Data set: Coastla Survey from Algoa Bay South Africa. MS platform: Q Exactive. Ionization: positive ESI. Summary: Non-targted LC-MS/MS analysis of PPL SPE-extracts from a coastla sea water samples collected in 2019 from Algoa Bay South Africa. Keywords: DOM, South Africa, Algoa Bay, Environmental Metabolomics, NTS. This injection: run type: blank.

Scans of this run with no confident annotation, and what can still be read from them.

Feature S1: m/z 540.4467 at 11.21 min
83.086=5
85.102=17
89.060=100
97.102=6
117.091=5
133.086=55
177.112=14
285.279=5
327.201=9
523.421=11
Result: Tentatively CCCCCCCCCCCCCCOCCOCCOCCOCCOCCOCCOCCO or a related isomer (C28H58O8, [M+NH4]+). Likely class: Organooxygen compounds.
Peak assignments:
  83.086 C6H11+
  85.102 C6H13+
  97.102 C7H13+
  117.091 C6H13O2+
  285.279 C18H37O2+
  327.201 C14H31O8+
  523.421 C28H59O8+ (NH3 lost)
Candidates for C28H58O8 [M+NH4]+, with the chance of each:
  CCCCCCCCCCCCCCOCCOCCOCCOCCOCCOCCOCCO: 0.52
  other: 0.48

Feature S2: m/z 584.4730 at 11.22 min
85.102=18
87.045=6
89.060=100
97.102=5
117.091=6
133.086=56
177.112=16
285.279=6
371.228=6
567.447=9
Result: Tentatively CCCCCCCCCCCCCCOCCOCCOCCOCCOCCOCCOCCOCCO or a related isomer (C30H62O9, [M+NH4]+). Likely class: Organooxygen compounds.
Peak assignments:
  85.102 C6H13+
  87.045 C4H7O2+
  89.060 C4H9O2+
  97.102 C7H13+
  117.091 C6H13O2+
  133.086 C6H13O3+
  177.112 C8H17O4+
  285.279 C18H37O2+
  371.228 C16H35O9+
  567.447 C30H63O9+ (NH3 lost)
Candidates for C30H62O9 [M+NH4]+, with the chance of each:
  CCCCCCCCCCCCCCOCCOCCOCCOCCOCCOCCOCCOCCO: 0.65
  other: 0.35

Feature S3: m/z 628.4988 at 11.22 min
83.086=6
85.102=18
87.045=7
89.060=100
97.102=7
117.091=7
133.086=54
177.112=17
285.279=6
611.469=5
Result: Tentatively CCCCCCCCCCCCCCOCCOCCOCCOCCOCCOCCOCCOCCOCCO or a related isomer (C32H66O10, [M+NH4]+). Likely class: Organooxygen compounds.
Peak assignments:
  83.086 C6H11+
  85.102 C6H13+
  87.045 C4H7O2+
  89.060 C4H9O2+
  97.102 C7H13+
  117.091 C6H13O2+
  133.086 C6H13O3+
  177.112 C8H17O4+
  285.279 C18H37O2+
Candidates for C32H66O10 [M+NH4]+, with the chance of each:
  CCCCCCCCCCCCCCOCCOCCOCCOCCOCCOCCOCCOCCOCCO: 0.61
  other: 0.39

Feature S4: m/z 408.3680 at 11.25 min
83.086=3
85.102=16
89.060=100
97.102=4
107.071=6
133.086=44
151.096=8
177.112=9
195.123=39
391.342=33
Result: Tentatively 2-[2-[2-(2-tetradecoxyethoxy)ethoxy]ethoxy]ethanol, CCCCCCCCCCCCCCOCCOCCOCCOCCO or a related isomer (C22H46O5, [M+NH4]+). Likely class: Organooxygen compounds.
Peak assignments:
  85.102 C6H13+
  107.071 C4H11O3+
  151.096 C6H15O4+
  195.123 C8H19O5+
  391.342 C22H47O5+ (NH3 lost)
Candidates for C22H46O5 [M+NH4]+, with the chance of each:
  2-[2-[2-(2-tetradecoxyethoxy)ethoxy]ethoxy]ethanol, CCCCCCCCCCCCCCOCCOCCOCCOCCO: 0.69
  other: 0.31

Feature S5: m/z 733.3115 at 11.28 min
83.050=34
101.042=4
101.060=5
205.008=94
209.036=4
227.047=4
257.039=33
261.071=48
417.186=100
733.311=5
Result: Small ions: 101.060 C5H9O2+, 83.050 C5H7O+. No formula scored well. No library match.

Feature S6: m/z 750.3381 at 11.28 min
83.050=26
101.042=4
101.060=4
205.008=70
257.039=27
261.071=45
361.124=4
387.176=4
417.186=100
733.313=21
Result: Neutral losses: NH3 to 733.313. Small ions: 83.050 C5H7O+. No formula scored well. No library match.

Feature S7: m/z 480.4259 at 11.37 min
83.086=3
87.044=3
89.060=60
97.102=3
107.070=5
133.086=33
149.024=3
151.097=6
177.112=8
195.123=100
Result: Ion formula probably C26H58NO6+.
Peak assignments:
  107.070 C4H11O3+
  151.097 C6H15O4+
  195.123 C8H19O5+
Candidates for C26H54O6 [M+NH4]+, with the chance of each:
  2-[2-[2-[2-(2-hexadecoxyethoxy)ethoxy]ethoxy]ethoxy]ethanol, CCCCCCCCCCCCCCCCOCCOCCOCCOCCOCCO: 0.10
  other: 0.90

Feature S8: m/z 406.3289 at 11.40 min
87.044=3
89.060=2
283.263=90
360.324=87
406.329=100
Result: Likely formula C23H45NO3 ([M+Na]+, ion C23H45NNaO3+). Another ion of the same compound would help confirm this.
Peak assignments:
  283.263 C18H35O2+ (C5H10NNaO lost)
  406.329 C23H45NNaO3+ precursor
